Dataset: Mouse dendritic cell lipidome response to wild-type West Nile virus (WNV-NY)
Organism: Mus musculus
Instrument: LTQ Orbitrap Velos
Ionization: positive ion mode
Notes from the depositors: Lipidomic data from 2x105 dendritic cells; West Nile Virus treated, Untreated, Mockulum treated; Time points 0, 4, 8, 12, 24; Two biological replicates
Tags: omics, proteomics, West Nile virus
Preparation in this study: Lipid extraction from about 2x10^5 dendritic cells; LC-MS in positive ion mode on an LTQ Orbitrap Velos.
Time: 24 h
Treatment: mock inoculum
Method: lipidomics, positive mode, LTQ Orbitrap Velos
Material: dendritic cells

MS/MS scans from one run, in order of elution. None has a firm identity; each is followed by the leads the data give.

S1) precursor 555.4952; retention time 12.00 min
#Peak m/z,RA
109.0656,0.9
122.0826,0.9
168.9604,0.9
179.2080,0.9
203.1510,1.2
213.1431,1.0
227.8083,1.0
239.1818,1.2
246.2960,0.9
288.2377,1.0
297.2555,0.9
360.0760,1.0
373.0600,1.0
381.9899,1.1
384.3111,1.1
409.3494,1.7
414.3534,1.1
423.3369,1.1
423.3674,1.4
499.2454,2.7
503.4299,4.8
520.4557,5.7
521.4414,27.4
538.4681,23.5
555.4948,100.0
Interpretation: Ranked ion formulas (unconfirmed): C36H63N2O2+ (score 0.63, explains 37%). If right, neutral C36H62N2O2, [M+H]+. Assuming C36H63N2O2+: assigned ions: 538.4681 C36H60NO2+, 520.4557 C36H58NO+, 423.3674 C30H47O+, 409.3494 C29H45O+, 239.1818 C18H23+. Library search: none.

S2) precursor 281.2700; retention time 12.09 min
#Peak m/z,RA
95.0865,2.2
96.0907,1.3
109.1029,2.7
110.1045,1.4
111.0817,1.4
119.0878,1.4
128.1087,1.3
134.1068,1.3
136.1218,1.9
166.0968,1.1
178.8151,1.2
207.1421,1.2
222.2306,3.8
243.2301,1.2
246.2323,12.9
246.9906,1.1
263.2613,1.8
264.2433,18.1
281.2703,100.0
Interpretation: Mass differences fit NH3 to 264.2433, H2O + NH3 to 246.2323. No confident formula. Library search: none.

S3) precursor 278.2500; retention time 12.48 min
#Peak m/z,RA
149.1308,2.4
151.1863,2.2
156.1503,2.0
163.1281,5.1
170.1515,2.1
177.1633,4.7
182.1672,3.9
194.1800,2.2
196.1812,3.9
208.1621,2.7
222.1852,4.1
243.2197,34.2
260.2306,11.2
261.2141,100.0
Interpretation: Composition C18H32NO+; not identified further. A better scan would help confirm this. Much of the strong signal is not assigned to this ion.

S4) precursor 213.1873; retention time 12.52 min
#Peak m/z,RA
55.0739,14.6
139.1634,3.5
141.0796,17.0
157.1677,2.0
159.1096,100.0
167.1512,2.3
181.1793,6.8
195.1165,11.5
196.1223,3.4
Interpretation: Composition C13H25O2+; not identified further. A better scan would help confirm this. Much of the strong signal is not assigned to this ion.

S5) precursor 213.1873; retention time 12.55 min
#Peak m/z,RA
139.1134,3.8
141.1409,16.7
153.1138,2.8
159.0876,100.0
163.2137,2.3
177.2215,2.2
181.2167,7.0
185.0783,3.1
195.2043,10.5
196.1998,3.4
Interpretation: Composition C13H25O2+; not identified further. A better scan would help confirm this. Much of the strong signal is not assigned to this ion.

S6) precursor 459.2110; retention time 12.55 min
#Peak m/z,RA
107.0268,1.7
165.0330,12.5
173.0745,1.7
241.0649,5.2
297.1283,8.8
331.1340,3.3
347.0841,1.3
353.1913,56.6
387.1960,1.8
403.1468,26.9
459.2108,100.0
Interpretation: Ranked ion formulas (unconfirmed): C22H37O6P2+ (score 0.11, explains 100%). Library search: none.

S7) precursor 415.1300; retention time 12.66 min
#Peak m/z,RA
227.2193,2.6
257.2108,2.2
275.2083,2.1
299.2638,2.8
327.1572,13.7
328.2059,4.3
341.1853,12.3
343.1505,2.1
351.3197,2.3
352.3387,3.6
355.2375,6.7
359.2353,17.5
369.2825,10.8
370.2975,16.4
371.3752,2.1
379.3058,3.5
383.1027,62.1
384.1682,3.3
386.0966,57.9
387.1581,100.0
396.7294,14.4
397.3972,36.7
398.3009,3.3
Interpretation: Composition C24H19N2O5+; not identified further. A better scan would help confirm this. Much of the strong signal is not assigned to this ion.

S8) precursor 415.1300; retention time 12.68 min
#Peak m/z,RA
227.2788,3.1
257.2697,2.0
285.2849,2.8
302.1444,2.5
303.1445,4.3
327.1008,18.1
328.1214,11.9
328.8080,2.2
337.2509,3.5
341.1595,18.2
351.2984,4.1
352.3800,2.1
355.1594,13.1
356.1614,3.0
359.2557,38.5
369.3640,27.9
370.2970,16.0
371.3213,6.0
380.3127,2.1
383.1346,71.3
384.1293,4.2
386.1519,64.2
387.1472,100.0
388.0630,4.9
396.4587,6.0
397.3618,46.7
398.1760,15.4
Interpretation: Composition C24H19N2O5+; not identified further. A better scan would help confirm this. Much of the strong signal is not assigned to this ion.

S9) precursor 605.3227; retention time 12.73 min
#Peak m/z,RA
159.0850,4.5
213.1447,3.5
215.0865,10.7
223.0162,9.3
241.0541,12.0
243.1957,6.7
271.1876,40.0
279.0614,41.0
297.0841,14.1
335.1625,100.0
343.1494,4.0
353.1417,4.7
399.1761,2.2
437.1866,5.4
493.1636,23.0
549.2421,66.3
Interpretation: Composition C33H51O6P2+; not identified further. A better scan would help confirm this.

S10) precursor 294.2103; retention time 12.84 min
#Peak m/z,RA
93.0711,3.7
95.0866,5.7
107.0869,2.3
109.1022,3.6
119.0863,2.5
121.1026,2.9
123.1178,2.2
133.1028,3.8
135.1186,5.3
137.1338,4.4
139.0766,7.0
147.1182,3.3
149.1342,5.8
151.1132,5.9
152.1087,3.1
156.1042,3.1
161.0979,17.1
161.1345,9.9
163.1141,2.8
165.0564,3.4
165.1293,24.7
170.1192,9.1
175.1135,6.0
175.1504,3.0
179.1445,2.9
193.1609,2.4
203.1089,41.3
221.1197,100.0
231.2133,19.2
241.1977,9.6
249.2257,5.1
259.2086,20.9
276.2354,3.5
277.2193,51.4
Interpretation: Best ion formula, uncertain: C17H28NO3+. A better scan would help confirm this. Estimated probability 0.55.
Peak assignments: 221.1197 C13H17O3+ loss of C4H11N; 175.1135 C12H15O+ loss of C5H13NO2; 170.1192 C9H16NO2+ loss of C8H12O; 165.1293 C11H17O+ loss of C6H11NO2; 161.1345 C12H17+ loss of C5H11NO3; 161.0979 C11H13O+ loss of C6H15NO2; 151.1132 C10H15O+ loss of C7H13NO2; 149.1342 C11H17+ loss of C6H11NO3; 139.0766 C8H11O2+ loss of C9H17NO; 137.1338 C10H17+ loss of C7H11NO3; 135.1186 C10H15+ loss of C7H13NO3; 95.0866 C7H11+ loss of C10H17NO3

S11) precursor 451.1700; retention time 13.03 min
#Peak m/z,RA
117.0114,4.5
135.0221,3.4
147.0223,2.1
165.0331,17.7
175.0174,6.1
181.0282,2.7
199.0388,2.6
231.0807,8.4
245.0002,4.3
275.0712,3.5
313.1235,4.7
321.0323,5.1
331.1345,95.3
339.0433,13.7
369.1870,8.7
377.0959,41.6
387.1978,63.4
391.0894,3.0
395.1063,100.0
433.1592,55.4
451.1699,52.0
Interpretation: Mass differences fit H2O to 433.1592. Ranked ion formulas (unconfirmed): C19H33O8P2+ (score 0.16, explains 98%). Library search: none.

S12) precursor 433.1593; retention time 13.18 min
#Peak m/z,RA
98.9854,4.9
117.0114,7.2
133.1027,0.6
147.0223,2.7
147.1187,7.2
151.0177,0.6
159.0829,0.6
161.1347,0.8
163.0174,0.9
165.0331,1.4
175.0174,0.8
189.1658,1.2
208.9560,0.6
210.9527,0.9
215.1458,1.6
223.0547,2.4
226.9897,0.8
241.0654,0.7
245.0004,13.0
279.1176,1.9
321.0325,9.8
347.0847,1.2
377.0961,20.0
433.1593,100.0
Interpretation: Mass differences fit C4H8 to 377.0961. By mass alone: 147.1187 C11H15+. No confident formula. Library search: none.

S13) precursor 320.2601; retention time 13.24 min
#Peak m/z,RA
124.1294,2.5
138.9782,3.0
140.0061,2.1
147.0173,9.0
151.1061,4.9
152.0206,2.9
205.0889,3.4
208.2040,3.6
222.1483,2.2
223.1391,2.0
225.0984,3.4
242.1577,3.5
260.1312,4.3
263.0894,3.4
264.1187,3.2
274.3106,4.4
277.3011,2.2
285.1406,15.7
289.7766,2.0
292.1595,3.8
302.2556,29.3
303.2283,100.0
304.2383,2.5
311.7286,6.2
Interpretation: Best ion formula, uncertain: C20H34NO2+. A better scan would help confirm this.

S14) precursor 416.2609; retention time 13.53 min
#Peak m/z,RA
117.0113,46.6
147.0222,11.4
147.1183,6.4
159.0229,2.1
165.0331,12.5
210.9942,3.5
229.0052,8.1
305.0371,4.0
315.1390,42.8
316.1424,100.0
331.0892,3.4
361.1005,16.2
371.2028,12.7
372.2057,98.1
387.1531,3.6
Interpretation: Mass differences fit C2H7N to 371.2028. By mass alone: 147.1183 C11H15+. No confident formula. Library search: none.

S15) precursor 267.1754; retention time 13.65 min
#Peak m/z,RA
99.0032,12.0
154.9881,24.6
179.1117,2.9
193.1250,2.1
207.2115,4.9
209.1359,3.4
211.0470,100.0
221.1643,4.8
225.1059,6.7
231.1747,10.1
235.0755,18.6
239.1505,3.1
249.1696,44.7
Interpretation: Best ion formula, uncertain: C12H28O4P+. A better scan would help confirm this. Much of the strong signal is not assigned to this ion.

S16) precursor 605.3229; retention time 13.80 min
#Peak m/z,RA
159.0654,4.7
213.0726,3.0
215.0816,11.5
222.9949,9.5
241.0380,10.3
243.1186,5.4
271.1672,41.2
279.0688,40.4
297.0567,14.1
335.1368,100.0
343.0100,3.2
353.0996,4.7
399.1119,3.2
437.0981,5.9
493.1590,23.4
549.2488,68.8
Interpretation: Composition C33H51O6P2+; not identified further. A better scan would help confirm this.
